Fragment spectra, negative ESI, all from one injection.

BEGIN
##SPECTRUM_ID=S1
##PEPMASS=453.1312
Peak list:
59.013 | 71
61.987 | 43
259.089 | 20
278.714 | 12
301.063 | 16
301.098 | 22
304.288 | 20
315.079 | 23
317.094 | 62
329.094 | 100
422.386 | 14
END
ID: Ion formula C22H26ClO8-; adduct and structure open.

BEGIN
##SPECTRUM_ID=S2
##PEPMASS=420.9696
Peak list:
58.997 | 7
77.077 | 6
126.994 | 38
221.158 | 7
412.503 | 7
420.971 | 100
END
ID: Candidate ion formulas, none certain: C19H11Cl2O5S- (37% of fragment height).

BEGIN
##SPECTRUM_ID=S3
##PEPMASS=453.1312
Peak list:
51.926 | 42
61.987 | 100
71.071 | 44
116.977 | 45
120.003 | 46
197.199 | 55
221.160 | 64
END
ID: Ion formula C22H26ClO8-; adduct and structure open. This scan alone may not settle the call. Some main peaks are unassigned, so the spectrum may be mixed.

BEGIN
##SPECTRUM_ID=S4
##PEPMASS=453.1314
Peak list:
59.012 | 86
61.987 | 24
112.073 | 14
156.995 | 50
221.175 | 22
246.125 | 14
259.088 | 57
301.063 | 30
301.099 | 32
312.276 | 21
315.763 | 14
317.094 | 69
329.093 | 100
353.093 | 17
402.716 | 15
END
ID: Ion formula C22H26ClO8-; adduct and structure open. Another ion of the same compound would help confirm this.

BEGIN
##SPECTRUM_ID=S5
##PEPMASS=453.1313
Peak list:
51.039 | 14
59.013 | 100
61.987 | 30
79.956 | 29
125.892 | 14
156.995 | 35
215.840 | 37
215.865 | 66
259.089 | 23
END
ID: Ion formula probably C22H26ClO8-. Some main peaks are unassigned, so the spectrum may be mixed.

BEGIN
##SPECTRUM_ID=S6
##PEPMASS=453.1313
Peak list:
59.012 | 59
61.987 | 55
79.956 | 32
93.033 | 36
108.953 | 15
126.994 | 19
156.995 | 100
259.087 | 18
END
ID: Ion formula C22H26ClO8-; adduct and structure open. This scan alone may not settle the call. Some main peaks are unassigned, so the spectrum may be mixed.

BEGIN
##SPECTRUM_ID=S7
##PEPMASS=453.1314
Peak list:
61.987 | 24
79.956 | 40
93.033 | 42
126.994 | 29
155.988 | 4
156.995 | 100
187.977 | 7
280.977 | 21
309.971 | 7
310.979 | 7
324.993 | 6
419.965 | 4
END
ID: Ion formula C22H26ClO8-; adduct and structure open. This scan alone may not settle the call. Some main peaks are unassigned, so the spectrum may be mixed.

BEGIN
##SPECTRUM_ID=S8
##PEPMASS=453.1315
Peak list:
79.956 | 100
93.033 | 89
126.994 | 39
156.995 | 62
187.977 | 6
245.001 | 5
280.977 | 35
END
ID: Ion formula C22H26ClO8-; adduct and structure open. This scan alone may not settle the call. Some main peaks are unassigned, so the spectrum may be mixed.
